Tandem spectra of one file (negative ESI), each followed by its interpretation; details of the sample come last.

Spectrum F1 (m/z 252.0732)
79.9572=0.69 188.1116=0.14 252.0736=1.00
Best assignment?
C9H18NO3S2-; most likely C9H19NO3S2 as [M-H]-. No structure assigned.

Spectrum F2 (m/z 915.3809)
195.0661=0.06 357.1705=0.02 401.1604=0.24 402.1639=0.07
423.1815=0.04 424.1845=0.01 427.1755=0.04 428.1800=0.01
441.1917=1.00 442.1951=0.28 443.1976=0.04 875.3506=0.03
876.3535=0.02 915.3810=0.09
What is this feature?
Fragments: 441.1917 C25H29O7-, 401.1604 C22H25O7-. Tentative composition C50H59O16-.

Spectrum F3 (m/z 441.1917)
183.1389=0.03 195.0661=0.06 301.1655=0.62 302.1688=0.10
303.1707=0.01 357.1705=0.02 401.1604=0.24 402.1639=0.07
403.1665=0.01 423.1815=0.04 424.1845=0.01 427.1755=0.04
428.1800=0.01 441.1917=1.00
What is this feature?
Assigned ions: 423.1815 C25H27O6-, 401.1604 C22H25O7-, 195.0661 C10H11O4-. Tentative composition C25H29O7-.

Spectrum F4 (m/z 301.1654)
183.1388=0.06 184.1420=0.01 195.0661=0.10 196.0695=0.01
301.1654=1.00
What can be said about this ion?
Tentative composition C15H25O6-.

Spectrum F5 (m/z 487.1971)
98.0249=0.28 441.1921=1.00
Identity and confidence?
Losses from the precursor: CH2O2 to 441.1921. The ion is C26H31O9-.

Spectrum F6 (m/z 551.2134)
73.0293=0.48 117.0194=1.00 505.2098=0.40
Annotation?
Assigned ions: 117.0194 C4H5O4-, 73.0293 C3H5O2-. The ion is C27H35O12-.

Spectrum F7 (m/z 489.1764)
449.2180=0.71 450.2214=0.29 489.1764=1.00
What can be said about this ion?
The ion is C25H29O10-. This ion alone may not settle the call.

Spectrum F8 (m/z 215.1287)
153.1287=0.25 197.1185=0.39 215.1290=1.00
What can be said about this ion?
Losses from the precursor: H2O to 197.1185. Fragment formulas: 197.1185 C11H17O3-, 153.1287 C10H17O-. Tentatively Undecanedioic acid, O=C(O)CCCCCCCCCC(=O)O (C11H20O4, [M-H]-). Likely class: Fatty Acyls.
Ranked candidates for C11H20O4 [M-H]-: Undecanedioic acid, O=C(O)CCCCCCCCCC(=O)O (60%) | something else (40%)

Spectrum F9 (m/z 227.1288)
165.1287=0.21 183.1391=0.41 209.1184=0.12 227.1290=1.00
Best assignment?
Losses from the precursor: H2O to 209.1184, CO2 to 183.1391. Fragment formulas: 183.1391 C11H19O2-, 165.1287 C11H17O-. A weak lead: FA 12:2;O2, C12H20O4, [M-H]-.

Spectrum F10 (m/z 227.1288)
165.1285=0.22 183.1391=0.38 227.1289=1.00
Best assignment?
Losses from the precursor: CO2 to 183.1391. Assigned ions: 183.1391 C11H19O2-, 165.1285 C11H17O-. A weak lead: FA 12:2;O2, C12H20O4, [M-H]-.

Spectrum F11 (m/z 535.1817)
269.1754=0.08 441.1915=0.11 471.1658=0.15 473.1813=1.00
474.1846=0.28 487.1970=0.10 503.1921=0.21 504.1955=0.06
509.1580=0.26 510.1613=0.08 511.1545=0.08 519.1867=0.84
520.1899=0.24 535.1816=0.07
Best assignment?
Losses from the precursor: CH2O2 + H2O to 471.1658. Assigned ions: 473.1813 C25H29O9-, 471.1658 C25H27O9-, 269.1754 C15H25O4-. Tentative composition C26H31O12-.

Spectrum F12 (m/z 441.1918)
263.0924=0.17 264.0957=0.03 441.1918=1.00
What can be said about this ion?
The ion is C25H29O7-. This scan alone may not settle the call.

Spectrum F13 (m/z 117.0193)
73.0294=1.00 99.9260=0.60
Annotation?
Losses from the precursor: CO2 to 73.0294. The ion is C4H5O4-.

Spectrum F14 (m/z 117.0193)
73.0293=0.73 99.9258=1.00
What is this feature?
Losses from the precursor: CO2 to 73.0293. The ion is C4H5O4-.

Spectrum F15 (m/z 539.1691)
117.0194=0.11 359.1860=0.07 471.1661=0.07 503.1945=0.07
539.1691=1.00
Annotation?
Fragment formulas: 471.1661 C25H27O9-, 359.1860 C21H27O5-, 117.0194 C4H5O4-. Tentative composition C26H32ClO10-.

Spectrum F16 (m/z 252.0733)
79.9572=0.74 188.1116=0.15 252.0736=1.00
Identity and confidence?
C9H18NO3S2-; most likely C9H19NO3S2 as [M-H]-. No structure assigned.

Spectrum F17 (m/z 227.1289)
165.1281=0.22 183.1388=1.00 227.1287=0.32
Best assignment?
Losses from the precursor: CO2 to 183.1388. Peaks explained: 183.1388 C11H19O2-, 165.1281 C11H17O-. A weak lead: FA 12:2;O2, C12H20O4, [M-H]-.

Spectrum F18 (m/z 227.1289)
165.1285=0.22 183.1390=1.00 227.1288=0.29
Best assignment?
Losses from the precursor: CO2 to 183.1390. Peaks explained: 183.1390 C11H19O2-, 165.1285 C11H17O-. A weak lead: FA 12:2;O2, C12H20O4, [M-H]-.

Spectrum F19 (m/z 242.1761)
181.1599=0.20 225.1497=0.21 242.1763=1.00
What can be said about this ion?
Losses from the precursor: NH3 to 225.1497. Peaks explained: 225.1497 C13H21O3-, 181.1599 C12H21O-. C13H24NO3-; most likely C13H25NO3 as [M-H]-. No structure assigned. Likely class: Fatty Acyls.
Ranked candidates for C13H25NO3 [M-H]-: 13-amino-13-oxotridecanoic acid, NC(=O)CCCCCCCCCCCC(=O)O (in silico) (17%) | something else (83%)

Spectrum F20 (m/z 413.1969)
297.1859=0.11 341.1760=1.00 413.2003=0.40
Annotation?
Peaks explained: 341.1760 C21H25O4-, 297.1859 C20H25O2-. The ion is C24H29O6-.

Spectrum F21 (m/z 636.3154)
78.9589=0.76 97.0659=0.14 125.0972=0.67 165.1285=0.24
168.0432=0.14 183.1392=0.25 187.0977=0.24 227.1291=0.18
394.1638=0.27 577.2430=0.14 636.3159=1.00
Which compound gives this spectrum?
Losses from the precursor: C3H9N to 577.2430. Main product ions: 394.1638 C16H29NO8P-, 187.0977 C9H15O4-, 183.1392 C11H19O2-, 165.1285 C11H17O-, 125.0972 C8H13O-, 78.9589 O3P-. Tentative composition C29H51NO12P-.

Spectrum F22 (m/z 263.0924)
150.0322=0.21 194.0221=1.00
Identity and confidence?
C14H15O5-; most likely C14H16O5 as [M-H]-. No structure assigned.
Ranked candidates for C14H16O5 [M-H]-: CC(C)=CCOc1c(C)c(O)c2c(c1O)COC2=O (in silico) (8%) | CC(C)=CCOc1cc2c(c(O)c1C)C(=O)OC2O (in silico) (3%) | something else (89%)

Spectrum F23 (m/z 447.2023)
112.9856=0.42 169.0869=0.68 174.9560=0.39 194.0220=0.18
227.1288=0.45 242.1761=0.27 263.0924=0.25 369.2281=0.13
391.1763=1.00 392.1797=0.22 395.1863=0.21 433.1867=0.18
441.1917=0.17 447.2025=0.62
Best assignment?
Tentative composition C24H31O8-. This scan alone may not settle the call.

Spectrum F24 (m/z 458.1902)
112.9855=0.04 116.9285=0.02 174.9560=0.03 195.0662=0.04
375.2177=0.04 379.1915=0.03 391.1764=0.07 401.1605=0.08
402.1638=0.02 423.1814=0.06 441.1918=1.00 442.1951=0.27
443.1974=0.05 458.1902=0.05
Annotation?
The ion is C25H29O8-. The selected precursor is its M+1 isotope peak.

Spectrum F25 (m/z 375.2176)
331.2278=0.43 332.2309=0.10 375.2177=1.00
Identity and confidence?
Losses from the precursor: CO2 to 331.2278. C22H31O5-; most likely C22H32O5 as [M-H]-. No structure assigned.
Ranked candidates for C22H32O5 [M-H]-: Membranolide D, COC1OC(OC)c2c1ccc(C1(C)CCCC(C)(C)C1)c2C(C)C(=O)O (18%) | CCOC1C=C(CCC2(C)C(C)CCC3(C)C(C(=O)O)=CCCC32)C(=O)O1 (4%) | CCC1CCC2C3CCC4CC(O)(C(=O)O)C(=O)C(=O)C4(C)C3CCC12C (3%) | something else (75%)

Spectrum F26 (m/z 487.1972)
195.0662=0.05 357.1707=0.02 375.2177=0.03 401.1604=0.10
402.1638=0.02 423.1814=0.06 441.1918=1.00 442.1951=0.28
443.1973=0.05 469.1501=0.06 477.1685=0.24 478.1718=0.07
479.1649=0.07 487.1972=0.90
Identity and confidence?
Losses from the precursor: CH2O2 to 441.1918. Assigned ions: 441.1918 C25H29O7-, 401.1604 C22H25O7-. Tentative composition C26H31O9-.

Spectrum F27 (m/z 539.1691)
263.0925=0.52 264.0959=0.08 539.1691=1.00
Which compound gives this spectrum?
Tentative composition C26H32ClO10-. This scan alone may not settle the call.

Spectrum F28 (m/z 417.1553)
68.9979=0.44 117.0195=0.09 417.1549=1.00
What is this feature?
Main product ions: 117.0195 C4H5O4-, 68.9979 C3HO2-. The ion is C22H25O8-.

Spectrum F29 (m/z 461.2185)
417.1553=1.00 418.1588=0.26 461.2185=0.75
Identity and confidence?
Tentative composition C25H33O8-. This ion alone may not settle the call.
